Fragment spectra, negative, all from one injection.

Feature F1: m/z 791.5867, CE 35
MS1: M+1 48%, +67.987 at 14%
STRONG (over 30%): [502.4356 [C29H61NO3P-] / 520.4462 [C29H63NO4P-] / 745.5832 [C41H82N2O7P- loss of CH2O2]]
MEDIUM (5 to 30%): [174.2248 / 186.1227 / 269.1586 / 442.5291 / 506.4305 [C28H61NO4P-] / 549.6777 / 550.4551 [C30H65NO5P-] / 587.2377 / 714.8224 / 731.5651 [C40H80N2O7P- loss of C2H4O2] / 745.4009]
-> Best ion formula, uncertain: C42H84N2O9P-. A better scan would help confirm this. Eluted at 5.9 min.

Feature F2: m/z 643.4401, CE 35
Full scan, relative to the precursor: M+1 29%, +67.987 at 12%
STRONG (over 30%): [181.0861 [C10H13O3-] / 451.3774 [C28H51O4- loss of C7H12O6]]
MEDIUM (5 to 30%): [137.0963 [C9H13O-] / 165.0912 [C10H13O2-] / 190.0812 / 209.0810 [C11H13O4-] / 435.3813 [C28H51O3-] / 437.8276 / 465.2709 [C22H41O10- loss of C13H22] / 479.3722 [C29H51O5- loss of C6H12O5] / 482.2397 / 507.3159 [C25H47O10- loss of C10H16] / 575.4663 / 597.3690]
-> Best ion formula, uncertain: C35H63O10-. Eluted at 6.0 min.

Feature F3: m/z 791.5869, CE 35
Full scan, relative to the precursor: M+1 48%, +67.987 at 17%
STRONG (over 30%): [745.5816 [C41H82N2O7P- loss of CH2O2]]
MEDIUM (5 to 30%): [186.1229 / 247.8835 / 255.2758 / 295.2724 [C18H35N2O-] / 314.2162 / 457.9570 / 502.4364 [C29H61NO3P-] / 520.4454 [C29H63NO4P-] / 550.4570 [C30H65NO5P-] / 557.7535 / 633.7129 / 783.0082]
WEAK (up to 5%): [122.9873]
-> Best ion formula, uncertain: C42H84N2O9P-. A better scan would help confirm this. Eluted at 6.0 min.

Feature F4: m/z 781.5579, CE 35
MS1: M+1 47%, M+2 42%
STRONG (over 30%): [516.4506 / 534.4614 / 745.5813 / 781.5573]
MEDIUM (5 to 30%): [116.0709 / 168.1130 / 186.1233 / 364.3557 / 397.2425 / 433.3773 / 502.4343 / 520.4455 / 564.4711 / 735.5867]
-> Neutral losses: HCl to 745.5813. Eluted at 6.0 min.

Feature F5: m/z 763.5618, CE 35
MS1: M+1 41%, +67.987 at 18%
STRONG (over 30%): [627.5176 / 703.5364 [C38H76N2O7P- loss of C2H4O2]]
MEDIUM (5 to 30%): [168.0421 [C4H11NO4P-] / 701.5385 / 717.5677]
WEAK (up to 5%): [370.4575]
-> Best ion formula, uncertain: C40H80N2O9P-. A better scan would help confirm this. Eluted at 6.0 min.

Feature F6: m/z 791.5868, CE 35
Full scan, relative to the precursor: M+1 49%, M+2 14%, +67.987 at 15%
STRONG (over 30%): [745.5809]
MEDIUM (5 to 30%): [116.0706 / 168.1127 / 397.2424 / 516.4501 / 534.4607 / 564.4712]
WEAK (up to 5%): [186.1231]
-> Neutral losses: CH2O2 to 745.5809. Eluted at 6.0 min.

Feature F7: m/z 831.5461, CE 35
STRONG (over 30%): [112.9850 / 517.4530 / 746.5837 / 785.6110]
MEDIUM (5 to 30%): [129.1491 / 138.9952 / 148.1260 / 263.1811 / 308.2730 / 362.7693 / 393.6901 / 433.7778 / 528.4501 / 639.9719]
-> Best ion formula, uncertain: C41H81N2NaO11P-. This ion alone may not settle the call. The spectrum may be mixed. Eluted at 6.1 min.

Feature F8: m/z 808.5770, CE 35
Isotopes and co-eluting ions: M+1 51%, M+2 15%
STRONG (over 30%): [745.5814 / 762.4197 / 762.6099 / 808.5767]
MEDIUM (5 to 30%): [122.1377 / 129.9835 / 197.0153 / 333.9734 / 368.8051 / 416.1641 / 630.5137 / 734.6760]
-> Best ion formula, uncertain: C42H82NO13-. This ion alone may not settle the call. Eluted at 6.1 min.

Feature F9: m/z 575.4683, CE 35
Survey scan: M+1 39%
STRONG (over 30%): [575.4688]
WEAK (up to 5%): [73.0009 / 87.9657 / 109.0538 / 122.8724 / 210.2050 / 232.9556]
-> Best ion formula, uncertain: C36H63O5-. This ion alone may not settle the call. Eluted at 6.1 min.

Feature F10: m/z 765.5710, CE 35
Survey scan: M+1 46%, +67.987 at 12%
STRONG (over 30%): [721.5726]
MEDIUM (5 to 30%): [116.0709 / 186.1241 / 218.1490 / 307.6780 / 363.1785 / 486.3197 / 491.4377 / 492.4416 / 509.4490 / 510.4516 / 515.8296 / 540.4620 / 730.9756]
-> Best ion formula, uncertain: C40H80N2O9P-. The selected precursor is its M+2 isotope peak. Eluted at 6.1 min.

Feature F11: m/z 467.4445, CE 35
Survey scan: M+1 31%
STRONG (over 30%): [227.2003 [C14H27O2-] / 467.4448 [C30H59O3- precursor]]
MEDIUM (5 to 30%): [199.1694 [C12H23O2-] / 255.2314 [C16H31O2-]]
WEAK (up to 5%): [89.9325 / 164.0889 / 167.1372 / 175.0505 / 202.8805 / 240.7736]
-> Likely formula C30H60O3 ([M-H]-, ion C30H59O3-). Likely class: Fatty Acyls. Eluted at 6.1 min.
Candidates for C30H60O3 [M-H]-, with the chance of each: 16-hydroxyhexadecyl tetradecanoate, CCCCCCCCCCCCCC(=O)OCCCCCCCCCCCCCCCCO (0.07); 2-hydroxyhexadecyl tetradecanoate, CCCCCCCCCCCCCCC(O)COC(=O)CCCCCCCCCCCCC (0.04); none of these (0.89)

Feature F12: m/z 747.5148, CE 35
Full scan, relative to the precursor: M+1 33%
STRONG (over 30%): [255.2312 [C16H31O2-] / 281.2466 [C18H33O2-] / 747.5139 [C40H76O10P- precursor]]
MEDIUM (5 to 30%): [122.9364 / 241.2168 [C15H29O2-] / 287.7697 / 295.2617 [C19H35O2-] / 297.7173 / 312.1740 / 392.0181 / 427.1128 / 547.6290 / 687.5403 / 708.4948]
-> Likely formula C40H77O10P ([M-H]-, ion C40H76O10P-). Eluted at 6.1 min.

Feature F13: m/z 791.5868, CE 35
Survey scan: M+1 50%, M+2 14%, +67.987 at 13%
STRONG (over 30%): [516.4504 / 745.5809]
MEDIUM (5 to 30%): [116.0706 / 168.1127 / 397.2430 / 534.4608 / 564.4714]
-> Neutral losses: CH2O2 to 745.5809. Eluted at 6.1 min.

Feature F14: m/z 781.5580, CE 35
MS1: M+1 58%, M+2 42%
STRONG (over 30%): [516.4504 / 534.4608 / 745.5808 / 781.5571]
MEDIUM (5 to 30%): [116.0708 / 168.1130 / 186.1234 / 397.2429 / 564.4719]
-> Neutral losses: HCl to 745.5808. Eluted at 6.1 min.

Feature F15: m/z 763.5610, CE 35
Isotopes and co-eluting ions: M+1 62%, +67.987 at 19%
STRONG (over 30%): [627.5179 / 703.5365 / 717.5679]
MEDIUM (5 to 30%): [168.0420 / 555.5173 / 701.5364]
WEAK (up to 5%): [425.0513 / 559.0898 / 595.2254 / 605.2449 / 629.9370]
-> Best ion formula, uncertain: C40H80N2O9P-. A better scan would help confirm this. Eluted at 6.1 min.

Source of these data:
Source: Homo sapiens
Mass spectrometer: Obitrap ID-X Tribrid
This injection: material: tibial bone; decomposition stage: Skeletonised; time: 834 days post-mortem; clinical group: deceased body donor; method: HILIC, negative ESI, metabolomics
Data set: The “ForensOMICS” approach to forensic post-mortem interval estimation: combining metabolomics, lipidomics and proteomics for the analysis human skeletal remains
